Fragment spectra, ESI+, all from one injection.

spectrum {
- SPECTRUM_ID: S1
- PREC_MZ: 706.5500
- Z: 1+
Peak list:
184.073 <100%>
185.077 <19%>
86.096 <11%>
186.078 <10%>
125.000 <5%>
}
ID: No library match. Ranked ion formulas (unconfirmed): C37H77N3O7P+, score 0.12. Small ions: 86.096 C5H12N+. Retention 5.6 min.

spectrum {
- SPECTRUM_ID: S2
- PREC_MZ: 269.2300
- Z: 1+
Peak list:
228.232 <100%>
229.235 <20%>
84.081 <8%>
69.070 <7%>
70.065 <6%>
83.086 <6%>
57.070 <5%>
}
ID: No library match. Formula: undetermined. Small ions: 83.086 C6H11+, 69.070 C5H9+, 57.070 C4H9+. Retention 5.6 min.

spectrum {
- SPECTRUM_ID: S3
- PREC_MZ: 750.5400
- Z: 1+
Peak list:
184.073 <100%> C5H15NO4P+
361.273 <54%> C23H37O3+
67.054 <43%> C5H7+
95.085 <37%> C7H11+
81.070 <36%> C6H9+
93.070 <33%> C7H9+
387.289 <33%> C25H39O3+
390.276 <29%>
105.070 <27%> C8H9+
119.086 <27%> C9H11+
86.097 <26%> C5H12N+
91.054 <25%> C7H7+
79.054 <22%> C6H7+
133.101 <22%> C10H13+
69.070 <20%> C5H9+
121.101 <20%> C9H13+
146.982 <19%>
57.070 <18%> C4H9+
73.029 <18%> C3H5O2+
107.086 <18%> C8H11+
71.086 <15%> C5H11+
364.267 <15%>
131.087 <14%>
109.102 <14%> C8H13+
362.284 <13%>
292.303 <13%>
83.086 <13%> C6H11+
203.182 <12%>
55.055 <11%> C4H7+
85.102 <11%> C6H13+
97.065 <11%> C6H9O+
135.118 <10%>
117.071 <10%> C9H9+
57.034 <9%> C3H5O+
97.102 <9%> C7H13+
388.298 <9%>
}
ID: Ion formula probably C43H77NO7P+. Retention 5.6 min.

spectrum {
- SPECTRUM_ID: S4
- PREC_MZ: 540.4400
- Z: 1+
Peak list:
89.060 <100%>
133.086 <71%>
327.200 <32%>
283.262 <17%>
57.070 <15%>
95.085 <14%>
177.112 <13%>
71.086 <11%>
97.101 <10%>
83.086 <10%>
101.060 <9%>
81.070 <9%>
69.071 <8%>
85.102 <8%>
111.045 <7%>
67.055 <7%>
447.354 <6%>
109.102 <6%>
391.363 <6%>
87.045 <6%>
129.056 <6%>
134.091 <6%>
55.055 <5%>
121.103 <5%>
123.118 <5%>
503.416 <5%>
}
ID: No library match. Formula: undetermined. Small ions: 109.102 C8H13+, 97.101 C7H13+, 95.085 C7H11+, 89.060 C4H9O2+, 87.045 C4H7O2+, 85.102 C6H13+, 83.086 C6H11+, 81.070 C6H9+, 71.086 C5H11+, 69.071 C5H9+, 67.055 C5H7+, 57.070 C4H9+, 55.055 C4H7+. Retention 5.6 min.

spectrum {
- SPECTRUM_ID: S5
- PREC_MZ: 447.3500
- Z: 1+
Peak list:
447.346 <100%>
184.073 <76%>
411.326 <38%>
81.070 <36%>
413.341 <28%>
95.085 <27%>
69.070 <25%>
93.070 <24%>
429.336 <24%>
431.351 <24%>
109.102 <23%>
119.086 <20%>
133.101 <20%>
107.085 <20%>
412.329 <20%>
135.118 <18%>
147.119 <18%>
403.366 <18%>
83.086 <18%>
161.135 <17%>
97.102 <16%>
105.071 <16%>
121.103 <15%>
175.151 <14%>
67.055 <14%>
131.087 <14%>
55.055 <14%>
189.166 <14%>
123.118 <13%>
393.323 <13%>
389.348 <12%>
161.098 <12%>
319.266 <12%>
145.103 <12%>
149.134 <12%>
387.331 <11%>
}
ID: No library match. Formula: undetermined. Mass differences fit C2H4O2 to 387.331. Small ions: 133.101 C10H13+, 119.086 C9H11+, 107.085 C8H11+, 105.071 C8H9+, 97.102 C7H13+, 95.085 C7H11+, 93.070 C7H9+, 83.086 C6H11+, 81.070 C6H9+, 69.070 C5H9+, 67.055 C5H7+, 55.055 C4H7+. Retention 5.6 min.

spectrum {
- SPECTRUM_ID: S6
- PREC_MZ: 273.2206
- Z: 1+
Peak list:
273.220 <100%> C19H29O+ (precursor)
201.164 <11%> C15H21+
97.065 <5%> C6H9O+
135.080 <5%> C9H11O+
258.197 <3%> C18H26O+•
145.101 <3%> C11H13+
149.098 <3%>
111.080 <3%> C7H11O+
95.086 <3%> C7H11+
163.111 <2%> C11H15O+
121.065 <2%> C8H9O+
109.102 <2%> C8H13+
69.071 <2%> C5H9+
81.071 <2%> C6H9+
202.170 <2%>
121.103 <1%>
177.166 <1%>
199.151 <1%>
107.087 <1%> C8H11+
119.087 <1%> C9H11+
189.167 <1%>
255.214 <1%>
159.117 <1%> C12H15+
147.117 <1%> C11H15+
123.081 <1%> C8H11O+
83.086 <1%> C6H11+
217.161 <1%>
105.071 <1%> C8H9+
203.145 <1%>
149.134 <1%>
135.118 <1%> C10H15+
175.150 <1%>
93.071 <1%> C7H9+
137.097 <1%> C9H13O+
57.070 <1%> C4H9+
259.203 <1%>
}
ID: C19H29O+; most likely C19H28O as [M+H]+. No structure assigned. Retention 5.6 min.

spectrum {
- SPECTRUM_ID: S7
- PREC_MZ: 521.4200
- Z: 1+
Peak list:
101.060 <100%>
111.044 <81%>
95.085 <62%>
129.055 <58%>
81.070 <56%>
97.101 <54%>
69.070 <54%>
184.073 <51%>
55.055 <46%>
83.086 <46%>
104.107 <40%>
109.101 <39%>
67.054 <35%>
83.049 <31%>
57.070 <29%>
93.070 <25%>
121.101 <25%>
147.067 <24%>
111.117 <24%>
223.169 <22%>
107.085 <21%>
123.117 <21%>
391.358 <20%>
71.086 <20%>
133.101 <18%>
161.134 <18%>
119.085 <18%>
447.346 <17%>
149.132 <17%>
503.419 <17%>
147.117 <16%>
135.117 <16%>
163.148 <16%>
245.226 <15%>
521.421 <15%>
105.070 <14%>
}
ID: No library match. Formula: undetermined. Small ions: 163.148 C12H19+, 149.132 C11H17+, 147.117 C11H15+, 135.117 C10H15+, 133.101 C10H13+, 123.117 C9H15+, 121.101 C9H13+, 119.085 C9H11+, 111.117 C8H15+, 109.101 C8H13+, 107.085 C8H11+, 105.070 C8H9+, 104.107 C5H14NO+, 97.101 C7H13+, 95.085 C7H11+, 93.070 C7H9+, 83.086 C6H11+, 81.070 C6H9+, 71.086 C5H11+, 69.070 C5H9+, 67.054 C5H7+, 57.070 C4H9+, 55.055 C4H7+. Retention 5.7 min.

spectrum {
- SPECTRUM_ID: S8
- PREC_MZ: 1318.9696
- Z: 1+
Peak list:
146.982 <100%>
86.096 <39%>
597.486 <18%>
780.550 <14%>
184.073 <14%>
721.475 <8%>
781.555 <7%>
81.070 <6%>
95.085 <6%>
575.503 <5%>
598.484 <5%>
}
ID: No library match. Formula: undetermined. Small ions: 95.085 C7H11+, 86.096 C5H12N+, 81.070 C6H9+. Retention 5.7 min.

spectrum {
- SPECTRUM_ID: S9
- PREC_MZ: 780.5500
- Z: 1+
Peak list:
146.982 <100%>
184.073 <99%> C5H15NO4P+
86.096 <55%> C5H12N+
597.484 <13%>
81.070 <10%> C6H9+
95.085 <10%> C7H11+
67.054 <7%> C5H7+
57.070 <6%> C4H9+
598.488 <6%>
125.000 <5%> C2H6O4P+
109.101 <5%> C8H13+
71.086 <5%> C5H11+
721.476 <5%> C41H70O8P+
}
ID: Ion formula probably C44H79NO8P+. Likely class: Glycerophospholipids. Retention 5.7 min.

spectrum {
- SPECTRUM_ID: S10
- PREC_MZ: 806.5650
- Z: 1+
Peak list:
184.073 <100%>
146.982 <47%> C2H5NaO4P+
86.096 <31%> C5H12N+
623.499 <6%>
125.000 <4%>
81.070 <4%> C6H9+
95.085 <4%> C7H11+
}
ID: Ion formula probably C44H82NNaO8P+. Likely class: Glycerophospholipids. Retention 5.7 min.

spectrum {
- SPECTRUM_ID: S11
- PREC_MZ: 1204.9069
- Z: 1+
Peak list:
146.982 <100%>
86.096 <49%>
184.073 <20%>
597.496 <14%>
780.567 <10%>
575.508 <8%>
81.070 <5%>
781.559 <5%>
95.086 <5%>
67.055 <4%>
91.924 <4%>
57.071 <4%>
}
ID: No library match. Formula: undetermined. Small ions: 86.096 C5H12N+, 81.070 C6H9+. Retention 5.7 min.

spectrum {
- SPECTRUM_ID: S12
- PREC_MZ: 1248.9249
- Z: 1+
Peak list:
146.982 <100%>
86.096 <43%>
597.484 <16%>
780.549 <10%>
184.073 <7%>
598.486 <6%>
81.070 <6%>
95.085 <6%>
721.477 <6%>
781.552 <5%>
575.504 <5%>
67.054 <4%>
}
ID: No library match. Formula: undetermined. Small ions: 95.085 C7H11+, 86.096 C5H12N+, 81.070 C6H9+. Retention 5.7 min.

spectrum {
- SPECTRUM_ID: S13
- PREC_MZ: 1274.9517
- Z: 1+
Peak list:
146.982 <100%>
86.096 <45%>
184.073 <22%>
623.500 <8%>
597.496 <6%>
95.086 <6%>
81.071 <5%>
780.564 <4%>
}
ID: Ion formula probably C70H132NO18+. Another ion of the same compound would help confirm this. Some main peaks are unassigned, so the spectrum may be mixed. Retention 5.7 min.

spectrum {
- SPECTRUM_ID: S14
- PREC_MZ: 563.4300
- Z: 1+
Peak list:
339.250 <100%> C18H36NaO4+
563.427 <25%> C32H60NaO6+ (precursor)
340.253 <23%>
247.166 <6%> C14H24NaO2+
}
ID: Ion formula probably C32H60NaO6+. Retention 5.7 min.

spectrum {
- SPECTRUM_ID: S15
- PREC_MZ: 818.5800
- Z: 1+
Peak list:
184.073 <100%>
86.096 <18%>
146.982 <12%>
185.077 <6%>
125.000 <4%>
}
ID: Ion formula probably C44H83NO10P+. What was isolated is the M+2 isotope of that ion. Retention 5.7 min.

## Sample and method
Organism: Homo sapiens
Acquired on: Q Exactive
Preparation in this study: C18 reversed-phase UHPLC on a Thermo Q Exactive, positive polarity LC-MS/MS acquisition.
Method: C18 RP-UHPLC, positive mode, Q Exactive
Material: blood plasma
Study: ONR HumanStudy
